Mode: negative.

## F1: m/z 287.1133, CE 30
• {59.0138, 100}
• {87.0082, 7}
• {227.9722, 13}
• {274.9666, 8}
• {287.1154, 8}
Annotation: Tentative composition C13H19O7-. Confidence 0.56. The spectrum may be mixed. Observed at 669 s.
Annotated peaks: 59.0138 C2H3O2-; 87.0082 C3H3O3-; 287.1154 C13H19O7- precursor

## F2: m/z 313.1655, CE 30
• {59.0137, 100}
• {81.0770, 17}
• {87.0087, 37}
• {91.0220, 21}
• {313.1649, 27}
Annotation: Tentative composition C16H25O6-. Confidence 0.85. The spectrum may be mixed. Observed at 671 s.
Annotated peaks: 59.0137 C2H3O2-; 87.0087 C3H3O3-; 313.1649 C16H25O6- precursor

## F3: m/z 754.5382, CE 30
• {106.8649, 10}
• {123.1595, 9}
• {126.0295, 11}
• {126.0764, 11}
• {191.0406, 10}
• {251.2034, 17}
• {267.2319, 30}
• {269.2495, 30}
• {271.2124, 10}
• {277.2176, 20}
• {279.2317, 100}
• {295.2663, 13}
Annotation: Tentative composition C42H77NO8P-. This ion alone may not settle the call. Observed at 670 s.

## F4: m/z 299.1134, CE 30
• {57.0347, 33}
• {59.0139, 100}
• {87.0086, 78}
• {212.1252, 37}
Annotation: Tentative composition C14H19O7-. This scan alone may not settle the call. Confidence 0.83. The spectrum may be mixed. Observed at 671 s.
Annotated peaks: 57.0347 C3H5O-; 59.0139 C2H3O2-; 87.0086 C3H3O3-

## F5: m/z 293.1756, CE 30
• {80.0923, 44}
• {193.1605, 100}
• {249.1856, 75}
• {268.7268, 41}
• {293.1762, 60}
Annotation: Ion C17H25O4-, likely [M-H]- of C17H26O4; structure open. Confidence 0.71. Observed at 669 s.
Annotated peaks: 193.1605 C13H21O-; 249.1856 C16H25O2- (CO2 lost); 293.1762 C17H25O4- precursor

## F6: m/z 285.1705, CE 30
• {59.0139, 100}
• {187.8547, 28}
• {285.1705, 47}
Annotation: Tentative composition C15H25O5-. This scan alone may not settle the call. Confidence 0.88. The spectrum may be mixed. Observed at 670 s.
Annotated peaks: 59.0139 C2H3O2-; 285.1705 C15H25O5- precursor

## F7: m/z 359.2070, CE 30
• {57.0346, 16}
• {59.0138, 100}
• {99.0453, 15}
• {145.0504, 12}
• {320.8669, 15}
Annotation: Tentative composition C18H31O7-. Confidence 0.86. The spectrum may be mixed. Observed at 668 s.
Annotated peaks: 57.0346 C3H5O-; 59.0138 C2H3O2-; 99.0453 C5H7O2-; 145.0504 C6H9O4-

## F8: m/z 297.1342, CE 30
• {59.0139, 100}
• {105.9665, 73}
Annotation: Tentative composition C15H21O6-. This scan alone may not settle the call. Confidence 0.71. The spectrum may be mixed. Observed at 669 s.
Annotated peaks: 59.0139 C2H3O2-

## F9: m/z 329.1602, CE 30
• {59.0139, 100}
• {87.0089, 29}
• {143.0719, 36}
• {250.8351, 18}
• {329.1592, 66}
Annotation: The ion is C16H25O7-. This scan alone may not settle the call. Confidence 0.94. The spectrum may be mixed. Observed at 669 s.
Annotated peaks: 59.0139 C2H3O2-; 87.0089 C3H3O3-; 143.0719 C7H11O3-; 329.1592 C16H25O7- precursor

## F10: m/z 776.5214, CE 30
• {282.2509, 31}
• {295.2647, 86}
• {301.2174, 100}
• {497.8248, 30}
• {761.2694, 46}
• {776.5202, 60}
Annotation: Tentative composition C44H75NO8P-. Observed at 668 s.
Annotated peaks: 295.2647 C19H35O2-; 301.2174 C20H29O2-; 776.5202 C44H75NO8P- precursor

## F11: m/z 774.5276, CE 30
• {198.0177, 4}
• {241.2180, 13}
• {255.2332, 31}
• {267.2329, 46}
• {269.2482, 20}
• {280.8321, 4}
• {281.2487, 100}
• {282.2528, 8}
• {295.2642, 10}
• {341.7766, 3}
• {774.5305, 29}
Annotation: Ion C41H77NO10P-, likely [M-H]- of C41H78NO10P; structure open. Likely class: Glycerophospholipids. Confidence 0.72. Observed at 669 s.
Annotated peaks: 198.0177 C4H9NO6P-; 241.2180 C15H29O2-; 255.2332 C16H31O2-; 267.2329 C17H31O2-; 269.2482 C17H33O2-; 281.2487 C18H33O2-; 295.2642 C19H35O2-; 774.5305 C41H77NO10P- precursor

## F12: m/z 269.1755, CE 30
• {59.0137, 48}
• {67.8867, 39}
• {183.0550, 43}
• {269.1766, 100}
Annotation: The ion is C15H25O4-. The spectrum may be mixed. Observed at 669 s.

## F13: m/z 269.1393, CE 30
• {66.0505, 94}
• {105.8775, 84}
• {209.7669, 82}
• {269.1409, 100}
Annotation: Tentative composition C14H21O5-. This scan alone may not settle the call. The spectrum may be mixed. Observed at 667 s.

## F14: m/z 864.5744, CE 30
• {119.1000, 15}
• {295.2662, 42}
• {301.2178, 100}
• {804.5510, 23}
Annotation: Tentative composition C48H83NO10P-. Confidence 0.79. Observed at 670 s.
Annotated peaks: 301.2178 C20H29O2-

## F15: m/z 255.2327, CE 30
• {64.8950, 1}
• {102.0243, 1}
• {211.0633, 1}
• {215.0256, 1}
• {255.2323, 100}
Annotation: The ion is C16H31O2-. This scan alone may not settle the call. Observed at 668 s.

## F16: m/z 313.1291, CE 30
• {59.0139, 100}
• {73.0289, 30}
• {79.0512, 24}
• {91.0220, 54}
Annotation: Tentative composition C15H21O7-. Confidence 0.62. The spectrum may be mixed. Observed at 668 s.
Annotated peaks: 59.0139 C2H3O2-; 73.0289 C3H5O2-

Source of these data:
Species: Caenorhabditis elegans
Mass spectrometer: Thermo Orbitrap ID-X Tribrid
Sample: medium: NGM plates with OP50, 51 mM NaCl; time: day 1 adult; method: negative mode lipidomics, C18; genotype: wild type; material: whole worms (day 1 adults); chromatography: Reversed phase; Thermo Accucore Vanquish C18+ UHPLC (100 x 2.1mm, 1.5um)
Study: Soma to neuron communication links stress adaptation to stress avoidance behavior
